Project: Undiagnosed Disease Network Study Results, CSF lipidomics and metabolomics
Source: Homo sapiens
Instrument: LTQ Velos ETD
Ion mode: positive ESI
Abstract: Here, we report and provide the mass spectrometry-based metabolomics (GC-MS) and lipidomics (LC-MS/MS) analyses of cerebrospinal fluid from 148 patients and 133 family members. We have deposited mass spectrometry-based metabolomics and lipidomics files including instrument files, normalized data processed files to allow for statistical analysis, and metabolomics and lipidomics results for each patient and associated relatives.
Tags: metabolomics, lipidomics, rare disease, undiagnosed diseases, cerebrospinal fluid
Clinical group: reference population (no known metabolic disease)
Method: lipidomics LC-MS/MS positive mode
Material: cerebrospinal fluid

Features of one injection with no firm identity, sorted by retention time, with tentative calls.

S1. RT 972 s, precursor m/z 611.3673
mz=555.305; height=24; id=C36H44O3P+ loss of C4H8 / mz=499.242; height=100; id=C32H36O3P+ loss of C8H16 / mz=443.180; height=13; id=C28H28O3P+ loss of C12H24
Best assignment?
Best ion formula, uncertain: C40H52O3P+. Class: Benzene and substituted derivatives. Estimated probability 0.66.
Ranked candidates for C40H51O3P [M+H]+: CC(C)(C)c1ccc(OP(Oc2ccc(-c3ccccc3)cc2)Oc2ccc(C(C)(C)C)cc2C(C)(C)C)c(C(C)(C)C)c1 (in silico) (0.10); not listed (0.90)

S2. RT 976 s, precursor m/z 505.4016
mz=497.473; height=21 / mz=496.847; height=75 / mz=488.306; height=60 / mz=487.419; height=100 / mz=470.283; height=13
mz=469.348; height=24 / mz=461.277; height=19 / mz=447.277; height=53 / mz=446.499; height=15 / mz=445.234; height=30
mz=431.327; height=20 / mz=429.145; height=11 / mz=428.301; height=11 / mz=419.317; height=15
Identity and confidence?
Best ion formula, uncertain: C30H53N2O4+. A better scan would help confirm this.

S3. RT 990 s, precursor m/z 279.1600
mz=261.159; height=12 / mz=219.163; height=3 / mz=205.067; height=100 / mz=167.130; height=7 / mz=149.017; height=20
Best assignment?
Composition C16H23O4+; not identified further. A better scan would help confirm this. Much of the strong signal is not assigned to this ion.

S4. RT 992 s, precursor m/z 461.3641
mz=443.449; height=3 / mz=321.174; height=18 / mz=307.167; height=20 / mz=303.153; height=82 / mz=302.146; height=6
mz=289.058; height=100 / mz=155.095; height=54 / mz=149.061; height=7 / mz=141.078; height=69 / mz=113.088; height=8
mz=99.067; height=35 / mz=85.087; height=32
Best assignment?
Best ion formula, uncertain: C29H49O4+. A better scan would help confirm this. Much of the strong signal is not assigned to this ion.

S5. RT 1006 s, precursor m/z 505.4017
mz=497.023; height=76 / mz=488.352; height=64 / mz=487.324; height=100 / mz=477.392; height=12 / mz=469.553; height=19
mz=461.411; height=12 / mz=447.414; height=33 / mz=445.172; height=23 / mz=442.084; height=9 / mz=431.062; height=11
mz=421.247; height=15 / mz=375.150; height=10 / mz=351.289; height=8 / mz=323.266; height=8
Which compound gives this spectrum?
Best ion formula, uncertain: C30H53N2O4+. A better scan would help confirm this. Much of the strong signal is not assigned to this ion.

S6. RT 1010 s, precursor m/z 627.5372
mz=627.538; height=43; id=C41H71O4+ (precursor) / mz=395.318; height=11; id=C24H43O4+ / mz=341.306; height=100; id=C21H41O3+ / mz=203.181; height=21; id=C15H23+ / mz=133.102; height=19; id=C10H13+
mz=131.086; height=9; id=C10H11+ / mz=123.117; height=11; id=C9H15+ / mz=121.102; height=10; id=C9H13+ / mz=119.086; height=25; id=C9H11+ / mz=109.102; height=19; id=C8H13+
mz=105.070; height=15; id=C8H9+ / mz=95.086; height=32; id=C7H11+ / mz=93.070; height=10; id=C7H9+ / mz=91.054; height=17; id=C7H7+
What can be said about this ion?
Best ion formula, uncertain: C41H71O4+.

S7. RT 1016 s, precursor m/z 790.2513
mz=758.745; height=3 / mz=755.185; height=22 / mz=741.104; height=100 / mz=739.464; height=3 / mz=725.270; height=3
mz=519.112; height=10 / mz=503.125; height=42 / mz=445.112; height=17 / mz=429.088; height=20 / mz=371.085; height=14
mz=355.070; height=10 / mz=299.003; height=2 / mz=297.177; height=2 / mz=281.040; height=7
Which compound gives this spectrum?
Likely siloxane background ion. A better scan would help confirm this. Estimated probability 0.93.

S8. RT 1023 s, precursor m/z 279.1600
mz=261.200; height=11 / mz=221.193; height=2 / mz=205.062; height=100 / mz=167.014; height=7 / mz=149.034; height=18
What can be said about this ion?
Composition C16H23O4+; not identified further. A better scan would help confirm this. Much of the strong signal is not assigned to this ion.

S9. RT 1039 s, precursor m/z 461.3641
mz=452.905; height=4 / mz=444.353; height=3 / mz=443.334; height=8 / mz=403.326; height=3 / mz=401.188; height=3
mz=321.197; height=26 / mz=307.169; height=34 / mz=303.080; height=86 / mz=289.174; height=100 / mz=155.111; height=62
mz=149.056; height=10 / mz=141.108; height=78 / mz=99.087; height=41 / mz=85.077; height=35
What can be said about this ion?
Composition C29H49O4+; not identified further. A better scan would help confirm this. Much of the strong signal is not assigned to this ion.

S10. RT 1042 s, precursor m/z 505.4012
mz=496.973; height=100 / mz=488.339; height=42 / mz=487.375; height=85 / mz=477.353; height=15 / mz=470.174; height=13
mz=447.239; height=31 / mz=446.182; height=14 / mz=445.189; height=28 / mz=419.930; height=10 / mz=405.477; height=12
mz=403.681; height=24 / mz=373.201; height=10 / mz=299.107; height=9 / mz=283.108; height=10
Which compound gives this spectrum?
Best ion formula, uncertain: C30H53N2O4+. A better scan would help confirm this.

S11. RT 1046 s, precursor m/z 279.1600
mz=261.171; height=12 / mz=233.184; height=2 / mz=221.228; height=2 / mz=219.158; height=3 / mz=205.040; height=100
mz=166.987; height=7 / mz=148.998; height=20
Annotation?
Composition C16H23O4+; not identified further. A better scan would help confirm this. Much of the strong signal is not assigned to this ion.

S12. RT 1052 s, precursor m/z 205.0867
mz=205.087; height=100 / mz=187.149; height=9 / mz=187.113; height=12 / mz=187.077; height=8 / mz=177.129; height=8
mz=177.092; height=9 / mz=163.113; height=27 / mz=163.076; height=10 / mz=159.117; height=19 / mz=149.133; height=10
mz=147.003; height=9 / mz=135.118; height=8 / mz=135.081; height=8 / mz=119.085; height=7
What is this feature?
Best ion formula, uncertain: C12H13O3+. A better scan would help confirm this.

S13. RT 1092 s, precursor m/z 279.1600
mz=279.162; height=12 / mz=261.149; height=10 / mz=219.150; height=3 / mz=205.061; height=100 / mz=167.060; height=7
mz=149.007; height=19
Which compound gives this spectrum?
Composition C16H23O4+; not identified further. A better scan would help confirm this. Much of the strong signal is not assigned to this ion.

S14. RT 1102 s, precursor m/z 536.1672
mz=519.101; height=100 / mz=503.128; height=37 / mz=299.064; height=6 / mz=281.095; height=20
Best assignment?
Likely siloxane background ion. A better scan would help confirm this. Estimated probability 0.93.

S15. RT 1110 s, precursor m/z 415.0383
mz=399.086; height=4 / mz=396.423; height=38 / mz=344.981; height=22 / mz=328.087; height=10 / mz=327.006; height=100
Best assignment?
Likely inorganic or metal-containing ion. A better scan would help confirm this. Estimated probability 0.78.
